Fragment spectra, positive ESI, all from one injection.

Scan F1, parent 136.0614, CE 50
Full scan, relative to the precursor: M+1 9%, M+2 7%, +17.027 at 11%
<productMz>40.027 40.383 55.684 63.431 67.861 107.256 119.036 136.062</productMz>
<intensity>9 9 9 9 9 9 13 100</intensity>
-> Ion formula C5H6N5+; adduct and structure open. This scan alone may not settle the call. Observed at 11.5 min.

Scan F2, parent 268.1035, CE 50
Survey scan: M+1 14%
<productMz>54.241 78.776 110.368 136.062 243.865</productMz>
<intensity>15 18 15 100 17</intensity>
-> Ion formula C10H14N5O4+; adduct and structure open. This scan alone may not settle the call. Observed at 11.5 min.
Assigned peaks: 136.062 C5H6N5+ loss of C5H8O4
Possible structures for C10H13N5O4 [M+H]+ (probability): 2-(hydroxymethyl)-5-(2-imino-1H-purin-9-yl)oxolane-3,4-diol, N=c1nc2c(c[nH]1)ncn2C1OC(CO)C(O)C1O (14%); Adenosine, Nc1ncnc2c1ncn2C1OC(CO)C(O)C1O (4%); 2-(6-aminopurin-9-yl)oxane-3,4,5-triol, Nc1ncnc2c1ncn2C1OCC(O)C(O)C1O (3%); not listed (79%)

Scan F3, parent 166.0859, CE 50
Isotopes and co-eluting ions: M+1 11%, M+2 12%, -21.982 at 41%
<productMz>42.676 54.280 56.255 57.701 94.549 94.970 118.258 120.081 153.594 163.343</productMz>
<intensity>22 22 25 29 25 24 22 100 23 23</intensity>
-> Likely formula C9H11NO2 ([M+H]+, ion C9H12NO2+). Some main peaks are unassigned, so the spectrum may be mixed. Observed at 11.5 min.

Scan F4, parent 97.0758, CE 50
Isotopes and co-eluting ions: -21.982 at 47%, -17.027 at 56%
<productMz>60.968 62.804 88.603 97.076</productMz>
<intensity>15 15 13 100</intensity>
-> Ion formula C5H9N2+; adduct and structure open. This scan alone may not settle the call. Observed at 11.5 min.

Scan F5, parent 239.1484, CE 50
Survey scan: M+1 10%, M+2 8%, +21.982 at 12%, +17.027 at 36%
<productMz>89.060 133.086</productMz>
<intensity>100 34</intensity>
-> Ion formula C10H23O6+; adduct and structure open. This scan alone may not settle the call. Observed at 11.6 min.
Assigned peaks: 89.060 C4H9O2+ loss of C6H14O4; 133.086 C6H13O3+ loss of C4H10O3
Possible structures for C10H22O6 [M+H]+ (probability): pentaethylene glycol, OCCOCCOCCOCCOCCO (41%); not listed (59%)

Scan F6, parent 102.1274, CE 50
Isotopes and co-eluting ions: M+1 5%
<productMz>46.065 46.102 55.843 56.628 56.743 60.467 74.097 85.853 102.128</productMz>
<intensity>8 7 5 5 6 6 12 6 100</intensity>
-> Ion formula C6H16N+; adduct and structure open. This scan alone may not settle the call. Observed at 11.6 min.

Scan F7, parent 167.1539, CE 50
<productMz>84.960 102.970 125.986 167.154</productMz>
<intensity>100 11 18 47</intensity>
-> Reads as inorganic or metal-containing ion. This scan alone may not settle the call. The spectrum may be mixed. Observed at 11.6 min.

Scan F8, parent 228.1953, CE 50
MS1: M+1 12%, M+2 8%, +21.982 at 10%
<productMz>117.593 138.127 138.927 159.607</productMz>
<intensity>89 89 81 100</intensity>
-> Ion formula C13H26NO2+; adduct and structure open. This scan alone may not settle the call. Some main peaks are unassigned, so the spectrum may be mixed. Observed at 11.6 min.

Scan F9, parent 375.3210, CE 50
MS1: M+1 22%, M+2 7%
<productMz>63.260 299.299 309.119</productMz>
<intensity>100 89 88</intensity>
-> Best ion formula, uncertain: C20H43N2O4+. This scan alone may not settle the call. Some main peaks are unassigned, so the spectrum may be mixed. Observed at 11.6 min.

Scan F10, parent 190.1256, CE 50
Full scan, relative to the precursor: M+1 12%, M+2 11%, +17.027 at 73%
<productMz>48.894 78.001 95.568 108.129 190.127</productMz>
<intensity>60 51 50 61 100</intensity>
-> Ion formula C9H20NOS+; adduct and structure open. This scan alone may not settle the call. Some main peaks are unassigned, so the spectrum may be mixed. Observed at 11.6 min.

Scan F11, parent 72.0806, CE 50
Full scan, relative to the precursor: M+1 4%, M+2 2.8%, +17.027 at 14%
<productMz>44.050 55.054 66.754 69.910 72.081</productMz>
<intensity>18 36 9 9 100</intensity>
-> Likely formula C4H9N ([M+H]+, ion C4H10N+). Observed at 11.6 min.
Assigned peaks: 44.050 C2H6N+ loss of C2H4; 55.054 C4H7+ loss of NH3; 72.081 precursor
Possible structures (probability): Pyrrolidine, C1CCNC1 as [M+H]+ (4%); butan-1-imine, CCCC=N as [M+H]+ (4%); 3-aminobutan-2-ol, CC(N)C(C)O as [M+H-H2O]+ (3%); not listed (89%)

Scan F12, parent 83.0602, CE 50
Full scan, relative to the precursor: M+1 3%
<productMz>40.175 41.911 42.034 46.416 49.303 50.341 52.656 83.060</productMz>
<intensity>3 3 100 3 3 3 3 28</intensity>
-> Ion formula C4H7N2+; adduct and structure open. This scan alone may not settle the call. Observed at 11.6 min.
Assigned peaks: 42.034 C2H4N+ loss of C2H3N; 83.060 precursor

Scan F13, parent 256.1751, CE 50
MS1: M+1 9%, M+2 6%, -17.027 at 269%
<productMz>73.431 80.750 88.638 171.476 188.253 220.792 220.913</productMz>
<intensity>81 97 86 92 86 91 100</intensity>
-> Best ion formula, uncertain: C10H26NO6+. This ion alone may not settle the call. Some main peaks are unassigned, so the spectrum may be mixed. Observed at 11.6 min.

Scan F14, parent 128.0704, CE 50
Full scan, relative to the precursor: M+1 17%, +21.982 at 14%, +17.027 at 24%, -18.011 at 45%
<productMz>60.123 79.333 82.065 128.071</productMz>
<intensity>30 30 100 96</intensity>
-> Likely formula C6H9NO2 ([M+H]+, ion C6H10NO2+). This scan alone may not settle the call. Observed at 11.6 min.
Assigned peaks: 82.065 C5H8N+ loss of CH2O2; 128.071 precursor
Possible structures for C6H9NO2 [M+H]+ (probability): 2,3,4,5-tetrahydropyridine-2-carboxylic acid, O=C(O)C1CCCC=N1 (14%); 4-Methylene-proline, C=C1CNC(C(=O)O)C1 (9%); [(2R)-4-methylidenepyrrolidin-2-yl] formate, C=C1CNC(OC=O)C1 (3%); not listed (74%)

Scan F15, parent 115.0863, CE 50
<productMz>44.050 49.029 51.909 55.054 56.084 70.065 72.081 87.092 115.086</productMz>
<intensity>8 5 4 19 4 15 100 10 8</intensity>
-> Likely formula C5H10N2O ([M+H]+, ion C5H11N2O+). The spectrum may be mixed. Observed at 11.6 min.
Assigned peaks: 44.050 C2H6N+ loss of C3H5NO; 55.054 C4H7+ loss of CH4N2O; 70.065 C4H8N+ loss of CH3NO; 72.081 C4H10N+ loss of HNCO; 87.092 C4H11N2+ loss of CO; 115.086 precursor

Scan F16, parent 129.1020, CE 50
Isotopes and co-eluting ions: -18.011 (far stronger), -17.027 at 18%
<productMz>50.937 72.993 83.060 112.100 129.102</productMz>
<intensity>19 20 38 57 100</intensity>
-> Likely formula C6H12N2O ([M+H]+, ion C6H13N2O+). Observed at 11.6 min.
Assigned peaks: 83.060 C4H7N2+ loss of C2H6O; 129.102 precursor
Possible structures for C6H12N2O [M+H]+ (probability): N-(3,4,5,6-tetrahydro-2H-azepin-7-yl)hydroxylamine, ONC1=NCCCCC1 (15%); not listed (85%)

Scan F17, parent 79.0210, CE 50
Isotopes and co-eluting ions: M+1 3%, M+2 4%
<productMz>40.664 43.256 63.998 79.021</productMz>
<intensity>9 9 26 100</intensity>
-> Ion formula C2H7OS+; adduct and structure open. This scan alone may not settle the call. Observed at 11.6 min.
Possible structures for C2H6OS [M+H]+ (probability): Dimethyl sulfoxide, C[S+](C)[O-] (18%); 2-Mercaptoethanol, OCCS (5%); not listed (77%)

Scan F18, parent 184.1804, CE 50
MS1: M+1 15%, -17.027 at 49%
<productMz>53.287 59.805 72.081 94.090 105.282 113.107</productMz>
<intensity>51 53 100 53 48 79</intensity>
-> Likely formula C10H21N3 ([M+H]+, ion C10H22N3+). Observed at 11.6 min.

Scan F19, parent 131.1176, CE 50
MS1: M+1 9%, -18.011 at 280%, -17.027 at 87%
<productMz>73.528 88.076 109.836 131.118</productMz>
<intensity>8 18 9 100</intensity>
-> Likely formula C6H14N2O ([M+H]+, ion C6H15N2O+). This scan alone may not settle the call. Observed at 11.6 min.
Assigned peaks: 88.076 C4H10NO+ loss of C2H5N; 131.118 precursor

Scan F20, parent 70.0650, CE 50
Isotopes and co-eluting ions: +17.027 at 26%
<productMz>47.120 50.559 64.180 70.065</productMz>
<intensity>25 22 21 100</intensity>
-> Best ion formula, uncertain: C4H8N+. May be an in-source fragment. Observed at 11.6 min.

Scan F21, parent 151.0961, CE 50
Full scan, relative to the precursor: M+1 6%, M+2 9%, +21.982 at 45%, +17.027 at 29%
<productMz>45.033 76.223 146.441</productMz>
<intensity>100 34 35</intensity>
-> [M+H]+ of C6H14O4, probably Triethylene glycol, OCCOCCOCCO. Likely class: Organooxygen compounds. This scan alone may not settle the call. Observed at 11.6 min.
Assigned peaks: 45.033 C2H5O+ loss of C4H10O3
Possible structures for C6H14O4 [M+H]+ (probability): Triethylene glycol, OCCOCCOCCO (72%); not listed (28%)

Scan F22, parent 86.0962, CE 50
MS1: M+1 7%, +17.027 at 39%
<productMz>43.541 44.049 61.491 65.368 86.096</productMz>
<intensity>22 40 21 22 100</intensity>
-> Ion formula C5H12N+; adduct and structure open. This scan alone may not settle the call. Observed at 11.6 min.

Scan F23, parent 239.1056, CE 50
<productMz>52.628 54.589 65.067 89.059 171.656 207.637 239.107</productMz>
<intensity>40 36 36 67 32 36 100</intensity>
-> Ion formula C8H19N2O4S+; adduct and structure open. This scan alone may not settle the call. Some main peaks are unassigned, so the spectrum may be mixed. The spectrum may be mixed. Observed at 11.6 min.

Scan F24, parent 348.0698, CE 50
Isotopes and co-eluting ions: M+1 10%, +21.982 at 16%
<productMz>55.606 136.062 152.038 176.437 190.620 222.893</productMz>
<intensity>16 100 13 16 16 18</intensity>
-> Likely formula C10H14N5O7P ([M+H]+, ion C10H15N5O7P+). Observed at 11.6 min.
Assigned peaks: 136.062 C5H6N5+
Possible structures for C10H14N5O7P [M+H]+ (probability): 2'-Adenylic acid, Nc1ncnc2c1ncn2C1OC(CO)C(O)C1OP(=O)(O)O (30%); not listed (70%)

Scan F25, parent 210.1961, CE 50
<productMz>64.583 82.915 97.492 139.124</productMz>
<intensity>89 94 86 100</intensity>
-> Best ion formula, uncertain: C12H24N3+. This scan alone may not settle the call. Some main peaks are unassigned, so the spectrum may be mixed. Observed at 11.6 min.

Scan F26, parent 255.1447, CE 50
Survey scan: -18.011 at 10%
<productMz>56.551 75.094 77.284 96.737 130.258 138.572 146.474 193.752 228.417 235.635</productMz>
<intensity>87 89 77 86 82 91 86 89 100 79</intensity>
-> Best ion formula, uncertain: C11H19N4O3+. This scan alone may not settle the call. Some main peaks are unassigned, so the spectrum may be mixed. Observed at 11.6 min.

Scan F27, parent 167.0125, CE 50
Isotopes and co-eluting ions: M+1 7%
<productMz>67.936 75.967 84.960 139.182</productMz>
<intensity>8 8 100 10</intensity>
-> Reads as inorganic or metal-containing ion. Observed at 11.6 min.

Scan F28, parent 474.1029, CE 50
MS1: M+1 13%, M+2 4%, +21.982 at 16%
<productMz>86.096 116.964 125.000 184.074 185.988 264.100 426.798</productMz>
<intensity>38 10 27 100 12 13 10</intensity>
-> Best ion formula, uncertain: C14H26N3O11P2+. Likely class: Pyrimidine nucleotides. Observed at 11.6 min.
Assigned peaks: 86.096 C5H12N+; 125.000 C2H6O4P+; 184.074 C5H15NO4P+; 264.100 C10H19NO5P+

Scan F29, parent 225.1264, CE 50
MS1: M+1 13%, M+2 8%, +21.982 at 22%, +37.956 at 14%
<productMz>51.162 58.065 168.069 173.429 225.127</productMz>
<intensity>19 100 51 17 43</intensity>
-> Ion formula C8H21N2O3S+; adduct and structure open. Likely class: Organic sulfonic acids and derivatives. Observed at 11.6 min.
Assigned peaks: 58.065 C3H8N+ loss of C5H13NO3S; 168.069 C5H14NO3S+ loss of C3H7N; 225.127 precursor
Possible structures for C8H21N2O3S [M]+ (probability): 3-aminopropyl-dimethyl-(3-sulfopropyl)azanium, C[N+](C)(CCCN)CCCS(=O)(=O)O (30%); not listed (70%)

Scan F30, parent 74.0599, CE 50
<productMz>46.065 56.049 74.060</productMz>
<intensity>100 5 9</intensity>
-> [M+H]+ of C3H7NO; best candidate, uncertain: Dimethylformamide, CN(C)C=O. The spectrum may be mixed. Observed at 11.6 min.
Assigned peaks: 46.065 C2H8N+ loss of CO; 56.049 C3H6N+ loss of H2O; 74.060 precursor
Possible structures for C3H7NO [M+H]+ (probability): Dimethylformamide, CN(C)C=O (53%); N-Methylacetamide, CNC(C)=O (13%); Aminoacetone, CC(=O)CN (4%); Propanamide, CCC(N)=O (3%); not listed (27%)

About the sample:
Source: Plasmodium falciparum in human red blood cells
Mass spectrometer: Thermo Orbitrap Exploris 240
Run details: health: infected; treatment: vehicle (DMSO); time: 12 h; strain: PfD7-GFP; material: red blood cells; chromatography: HILIC; Atlantis Premier BEH Z-HILIC (100 x 2.1mm, 1.7um)
Dataset: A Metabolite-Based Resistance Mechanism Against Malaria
